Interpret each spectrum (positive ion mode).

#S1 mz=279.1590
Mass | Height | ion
149.0234 | 100 | C8H5O3+
205.0859 | 4 | 
57.0702 | 3 | 
Annotation: Likely formula C16H22O4 ([M+H]+, ion C16H23O4+). Likely class: Benzene and substituted derivatives. RT 809 s. CE 22.5.
Possible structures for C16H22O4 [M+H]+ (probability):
  Dibutyl phthalate, CCCCOC(=O)c1ccccc1C(=O)OCCCC (0.44)
  Diisobutyl phthalate, CC(C)COC(=O)c1ccccc1C(=O)OCC(C)C (0.07)
  Butyl isobutyl phthalate, CCCCOC(=O)c1ccccc1C(=O)OCC(C)C (0.06)
  Octyl hydrogen phthalate, CCCCCCCCOC(=O)c1ccccc1C(=O)O (0.04)
  not listed (0.39)

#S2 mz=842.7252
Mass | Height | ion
521.4531 | 100 | 
571.4790 | 94 | 
308.2132 | 79 | C22H28O+•
495.4421 | 76 | C31H59O4+
318.9147 | 74 | 
546.7791 | 66 | 
409.3575 | 66 | 
59.0174 | 51 | 
Annotation: Tentative composition C53H96NO6+. Likely class: Glycerolipids. RT 793 s. CE 22.5.

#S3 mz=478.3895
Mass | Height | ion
88.1121 | 100 | C5H14N+
Annotation: Tentative composition C29H52NO4+. RT 806 s. CE 22.5.

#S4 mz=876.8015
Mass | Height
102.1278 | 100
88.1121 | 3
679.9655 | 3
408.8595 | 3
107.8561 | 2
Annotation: Tentative composition C55H106NO6+. RT 799 s. CE 22.5.

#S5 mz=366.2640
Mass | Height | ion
88.1121 | 100 | C5H14N+
Annotation: Tentative composition C21H36NO4+. RT 810 s. CE 22.5.
Possible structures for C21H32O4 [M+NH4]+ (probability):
  CC(=O)C1(O)CCC2C3CCC4CC(O)CCC4(C)C3C(=O)CC21C (0.14)
  not listed (0.86)

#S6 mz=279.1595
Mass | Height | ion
149.0235 | 100 | C8H5O3+
205.0859 | 3 | 
57.0702 | 3 | 
Annotation: Likely formula C16H22O4 ([M+H]+, ion C16H23O4+). RT 793 s. CE 22.5.
Possible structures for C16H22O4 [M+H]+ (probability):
  Dibutyl phthalate, CCCCOC(=O)c1ccccc1C(=O)OCCCC (0.44)
  Diisobutyl phthalate, CC(C)COC(=O)c1ccccc1C(=O)OCC(C)C (0.07)
  Butyl isobutyl phthalate, CCCCOC(=O)c1ccccc1C(=O)OCC(C)C (0.06)
  Octyl hydrogen phthalate, CCCCCCCCOC(=O)c1ccccc1C(=O)O (0.04)
  not listed (0.39)

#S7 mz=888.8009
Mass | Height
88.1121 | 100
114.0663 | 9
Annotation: Tentative composition C56H106NO6+. RT 801 s. CE 22.5.

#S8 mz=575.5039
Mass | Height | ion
575.5037 | 100 | precursor
95.0857 | 13 | C7H11+
83.0857 | 8 | C6H11+
135.1169 | 7 | C10H15+
237.2214 | 6 | C16H29O+
69.0703 | 6 | C5H9+
97.1015 | 6 | C7H13+
81.0702 | 6 | C6H9+
109.1016 | 6 | C8H13+
570.3189 | 4 | 
67.0546 | 4 | C5H7+
440.4422 | 4 | 
111.1168 | 4 | C8H15+
74.9437 | 4 | 
206.7765 | 4 | 
153.9649 | 3 | 
345.0050 | 3 | 
103.1167 | 3 | 
Annotation: Tentative composition C37H67O4+. RT 807 s. CE 22.5.

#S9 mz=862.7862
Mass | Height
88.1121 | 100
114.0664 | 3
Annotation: Tentative composition C54H104NO6+. RT 798 s. CE 22.5.

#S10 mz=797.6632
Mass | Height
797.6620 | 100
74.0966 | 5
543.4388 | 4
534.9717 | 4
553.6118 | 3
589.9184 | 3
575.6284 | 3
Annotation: Tentative composition C49H90NaO6+. A better scan would help confirm this. RT 798 s. CE 22.5.

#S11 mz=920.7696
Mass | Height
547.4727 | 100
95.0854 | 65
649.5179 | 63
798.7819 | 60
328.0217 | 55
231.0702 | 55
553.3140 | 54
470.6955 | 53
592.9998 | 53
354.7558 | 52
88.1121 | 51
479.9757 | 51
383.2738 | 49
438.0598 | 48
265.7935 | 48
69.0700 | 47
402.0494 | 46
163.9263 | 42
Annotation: Tentative composition C59H102NO6+. RT 803 s. CE 22.5.

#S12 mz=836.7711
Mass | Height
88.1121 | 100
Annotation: Tentative composition C52H102NO6+. RT 797 s. CE 22.5.

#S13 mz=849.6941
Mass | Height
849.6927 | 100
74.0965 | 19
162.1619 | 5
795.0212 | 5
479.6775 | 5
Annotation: Tentative composition C53H94NaO6+. A better scan would help confirm this. RT 808 s. CE 22.5.

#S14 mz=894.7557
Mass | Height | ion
575.4984 | 100 | 
81.0697 | 38 | C6H9+
521.4539 | 29 | C33H61O4+
121.1012 | 29 | C9H13+
197.0807 | 29 | C10H13O4+
95.0854 | 28 | C7H11+
88.0291 | 24 | 
67.0542 | 23 | C5H7+
384.9750 | 22 | 
119.0851 | 22 | C9H11+
Annotation: Tentative composition C57H100NO6+. RT 809 s. CE 22.5.

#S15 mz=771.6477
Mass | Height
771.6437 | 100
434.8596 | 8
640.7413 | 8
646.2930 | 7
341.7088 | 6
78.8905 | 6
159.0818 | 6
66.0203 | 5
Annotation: The ion is C47H88NaO6+. This ion alone may not settle the call. RT 805 s. CE 22.5.

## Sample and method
Species: Homo sapiens
Instrument: Thermo Q Exactive Orbitrap
Sample metadata: method: Reversed phase; Acquity CSH C18 (100 x 2.1mm, 1.7um); time: 24 h; strain: HepG2; material: HepG2 cells; treatment: desaturase inhibitor
Dataset: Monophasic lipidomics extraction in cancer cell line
